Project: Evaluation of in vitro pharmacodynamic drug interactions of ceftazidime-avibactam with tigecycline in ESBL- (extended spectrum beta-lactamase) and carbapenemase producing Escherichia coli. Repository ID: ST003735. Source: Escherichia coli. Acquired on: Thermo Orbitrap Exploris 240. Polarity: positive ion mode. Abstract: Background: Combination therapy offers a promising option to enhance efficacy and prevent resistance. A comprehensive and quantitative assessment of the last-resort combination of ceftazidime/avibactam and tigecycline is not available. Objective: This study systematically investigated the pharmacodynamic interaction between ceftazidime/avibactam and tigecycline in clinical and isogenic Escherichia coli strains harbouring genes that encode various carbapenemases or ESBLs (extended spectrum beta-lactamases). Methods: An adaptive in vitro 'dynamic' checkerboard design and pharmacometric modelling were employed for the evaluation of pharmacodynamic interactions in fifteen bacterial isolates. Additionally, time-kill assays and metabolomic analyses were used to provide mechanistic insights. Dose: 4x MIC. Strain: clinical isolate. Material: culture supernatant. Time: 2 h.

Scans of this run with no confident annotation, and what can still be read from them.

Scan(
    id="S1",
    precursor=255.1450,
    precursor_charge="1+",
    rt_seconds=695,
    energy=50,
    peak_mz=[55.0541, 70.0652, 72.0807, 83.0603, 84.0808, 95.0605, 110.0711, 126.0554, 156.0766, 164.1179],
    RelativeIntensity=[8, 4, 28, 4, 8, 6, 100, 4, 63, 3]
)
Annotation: Likely valylhistidine, CC(C)C(N)C(=O)NC(Cc1cnc[nH]1)C(=O)O or a close isomer (C11H18N4O3, [M+H]+). Confidence 0.73.
Possible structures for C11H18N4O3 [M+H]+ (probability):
- valylhistidine, CC(C)C(N)C(=O)NC(Cc1cnc[nH]1)C(=O)O (0.73)
- something else (0.27)

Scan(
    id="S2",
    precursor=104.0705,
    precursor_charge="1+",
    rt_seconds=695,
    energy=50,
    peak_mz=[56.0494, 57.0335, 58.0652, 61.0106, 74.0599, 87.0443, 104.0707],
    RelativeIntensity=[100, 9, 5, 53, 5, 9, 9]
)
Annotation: Ion C4H10NO2+, likely [M+H]+ of C4H9NO2; structure open. Confidence 0.86.
Possible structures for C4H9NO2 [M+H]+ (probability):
- (3-aminooxetan-3-yl)methanol, NC1(CO)COC1 (0.11)
- something else (0.89)

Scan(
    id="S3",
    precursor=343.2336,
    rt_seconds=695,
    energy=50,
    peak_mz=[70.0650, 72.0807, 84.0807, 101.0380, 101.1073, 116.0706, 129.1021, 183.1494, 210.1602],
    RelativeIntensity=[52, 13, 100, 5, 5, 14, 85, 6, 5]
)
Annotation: [M+H]+ of C16H30N4O4; a weak lead is Lys-Val-Pro, CC(C)C(NC(=O)C(N)CCCCN)C(=O)N1CCCC1C(=O)O or something close to it. Confidence 0.50.
Possible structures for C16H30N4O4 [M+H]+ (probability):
- Lys-Val-Pro, CC(C)C(NC(=O)C(N)CCCCN)C(=O)N1CCCC1C(=O)O (0.38)
- Val-Lys-Pro, CC(C)C(N)C(=O)NC(CCCCN)C(=O)N1CCCC1C(=O)O (0.03)
- something else (0.59)

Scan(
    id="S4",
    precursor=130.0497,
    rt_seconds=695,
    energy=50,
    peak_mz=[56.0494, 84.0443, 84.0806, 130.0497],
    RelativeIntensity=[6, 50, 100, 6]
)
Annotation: Neutral losses: CH2O2 to 84.0443. Composition C5H8NO3+; not identified further. Possibly formed in the source. Much of the strong signal is not assigned to this ion. The spectrum may be mixed.

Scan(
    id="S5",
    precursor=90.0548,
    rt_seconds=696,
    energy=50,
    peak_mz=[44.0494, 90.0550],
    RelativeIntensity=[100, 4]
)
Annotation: Neutral losses: CH2O2 to 44.0494. Ion C3H8NO2+, likely [M+H]+ of C3H7NO2; structure open. A better scan would help confirm this. Confidence 0.78.
Possible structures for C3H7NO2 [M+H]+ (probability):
- Alanine, CC(N)C(=O)O (0.31)
- something else (0.69)

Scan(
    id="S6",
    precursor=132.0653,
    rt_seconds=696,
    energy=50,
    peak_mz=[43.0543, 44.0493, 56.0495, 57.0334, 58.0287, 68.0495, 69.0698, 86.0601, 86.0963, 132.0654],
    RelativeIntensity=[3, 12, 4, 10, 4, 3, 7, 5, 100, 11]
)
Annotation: Composition C5H10NO3+; not identified further. Much of the strong signal is not assigned to this ion. The spectrum may be mixed.

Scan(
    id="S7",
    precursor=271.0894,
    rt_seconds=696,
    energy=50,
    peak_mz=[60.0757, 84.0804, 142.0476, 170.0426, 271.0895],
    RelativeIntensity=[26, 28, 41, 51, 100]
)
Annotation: Neutral losses: C5H7NO3 to 142.0476. Ion C9H16N2NaO6+, likely [M+Na]+ of C9H16N2O6; structure open. Likely class: Carboxylic acids and derivatives. A better scan would help confirm this. Confidence 0.93.
Possible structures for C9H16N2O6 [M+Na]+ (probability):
- Thr-Glu, CC(O)C(N)C(=O)NC(CCC(=O)O)C(=O)O (0.42)
- gamma-glutamylthreonine, CC(O)C(NC(=O)CCC(N)C(=O)O)C(=O)O (0.06)
- something else (0.52)

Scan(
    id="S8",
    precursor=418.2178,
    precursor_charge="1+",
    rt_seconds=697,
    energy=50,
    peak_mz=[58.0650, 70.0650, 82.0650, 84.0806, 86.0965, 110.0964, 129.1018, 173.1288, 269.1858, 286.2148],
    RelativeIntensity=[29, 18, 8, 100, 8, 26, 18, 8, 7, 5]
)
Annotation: Low-mass fragments fit 173.1288 C8H17N2O2+, 129.1018 C6H13N2O+, 110.0964 C7H12N+, 86.0965 C5H12N+, 84.0806 C5H10N+, 82.0650 C5H8N+, 70.0650 C4H8N+, 58.0650 C3H8N+. Often a marker: 84.0806 (lysine or pipecolate immonium), 70.0650 (proline immonium); isomers are possible. Candidate ion formulas, none certain: C18H32N3O8+, score 0.77. Top candidate: [M+H]+ of C18H31N3O8. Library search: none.

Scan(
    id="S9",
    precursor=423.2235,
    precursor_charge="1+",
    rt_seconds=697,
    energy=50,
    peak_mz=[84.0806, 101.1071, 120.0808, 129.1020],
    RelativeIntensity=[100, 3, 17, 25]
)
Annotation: [M+H]+ of C20H30N4O6; a weak lead is Lys-Phe-Glu, NCCCCC(N)C(=O)NC(Cc1ccccc1)C(=O)NC(CCC(=O)O)C(=O)O or something close to it. Likely class: Polypeptides. Confidence 0.70.
Possible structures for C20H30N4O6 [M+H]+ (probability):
- Lys-Phe-Glu, NCCCCC(N)C(=O)NC(Cc1ccccc1)C(=O)NC(CCC(=O)O)C(=O)O (0.70)
- something else (0.30)

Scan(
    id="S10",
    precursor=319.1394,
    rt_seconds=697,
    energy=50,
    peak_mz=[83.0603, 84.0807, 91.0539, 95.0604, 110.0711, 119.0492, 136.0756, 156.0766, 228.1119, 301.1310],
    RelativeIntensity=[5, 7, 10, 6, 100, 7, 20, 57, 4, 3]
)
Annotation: Likely YH dipeptide, NC(Cc1ccc(O)cc1)C(=O)NC(Cc1cnc[nH]1)C(=O)O or a close isomer (C15H18N4O4, [M+H]+). Likely class: Carboxylic acids and derivatives. Confidence 0.77.
Possible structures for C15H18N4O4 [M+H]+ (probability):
- YH dipeptide, NC(Cc1ccc(O)cc1)C(=O)NC(Cc1cnc[nH]1)C(=O)O (0.77)
- something else (0.23)

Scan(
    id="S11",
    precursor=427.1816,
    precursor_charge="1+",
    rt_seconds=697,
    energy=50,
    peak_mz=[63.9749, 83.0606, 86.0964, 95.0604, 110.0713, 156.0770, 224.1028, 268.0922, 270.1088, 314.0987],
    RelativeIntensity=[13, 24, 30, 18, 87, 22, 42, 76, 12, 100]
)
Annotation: Neutral losses: C8H13NO5 to 224.1028. Low-mass fragments fit 156.0770 C6H10N3O2+, 110.0713 C5H8N3+, 95.0604 C5H7N2+, 86.0964 C5H12N+, 83.0606 C4H7N2+. Often a marker: 110.0713 (histidine immonium), 86.0964 (leucine or isoleucine immonium); isomers are possible. Candidate ion formulas, none certain: C18H27N4O8+, score 0.60. Top candidate: [M+H]+ of C18H26N4O8. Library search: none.

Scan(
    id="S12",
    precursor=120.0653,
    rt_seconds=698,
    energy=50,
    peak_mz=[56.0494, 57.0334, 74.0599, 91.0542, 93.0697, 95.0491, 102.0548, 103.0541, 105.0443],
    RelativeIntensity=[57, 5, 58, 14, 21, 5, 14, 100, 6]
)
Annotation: Neutral losses: H2O to 102.0548, CH2O2 to 74.0599, CH2O2 + H2O to 56.0494. Ion C4H10NO3+, likely [M+H]+ of C4H9NO3; structure open.

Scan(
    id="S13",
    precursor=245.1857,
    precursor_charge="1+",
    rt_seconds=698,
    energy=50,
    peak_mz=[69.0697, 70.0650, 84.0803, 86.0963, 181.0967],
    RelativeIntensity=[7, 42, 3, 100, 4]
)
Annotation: [M+H]+ of C12H24N2O3; a weak lead is H-Leu-Ile-OH, CCC(C)C(NC(=O)C(N)CC(C)C)C(=O)O or something close to it. Likely class: Carboxylic acids and derivatives. Confidence 0.58.

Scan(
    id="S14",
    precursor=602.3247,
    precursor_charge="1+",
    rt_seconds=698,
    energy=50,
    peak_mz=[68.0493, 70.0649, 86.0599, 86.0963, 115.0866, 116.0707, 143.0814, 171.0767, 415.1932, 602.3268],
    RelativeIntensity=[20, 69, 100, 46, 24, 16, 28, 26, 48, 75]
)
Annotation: Ion C24H44N9O9+, likely [M+H]+ of C24H43N9O9; structure open. Confidence 0.84.

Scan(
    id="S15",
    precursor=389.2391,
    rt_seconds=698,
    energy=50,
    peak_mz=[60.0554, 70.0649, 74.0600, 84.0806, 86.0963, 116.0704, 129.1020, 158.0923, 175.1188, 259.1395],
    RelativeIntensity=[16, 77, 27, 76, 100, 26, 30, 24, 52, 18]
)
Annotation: Ion C17H33N4O6+, likely [M+H]+ of C17H32N4O6; structure open. Likely class: Polypeptides. A better scan would help confirm this. Confidence 0.93. The spectrum may be mixed.
Possible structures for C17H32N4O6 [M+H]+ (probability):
- Lys-Ile-Glu, CCC(C)C(NC(=O)C(N)CCCCN)C(=O)NC(CCC(=O)O)C(=O)O (0.27)
- Lys-Leu-Glu, CC(C)CC(NC(=O)C(N)CCCCN)C(=O)NC(CCC(=O)O)C(=O)O (0.10)
- something else (0.63)
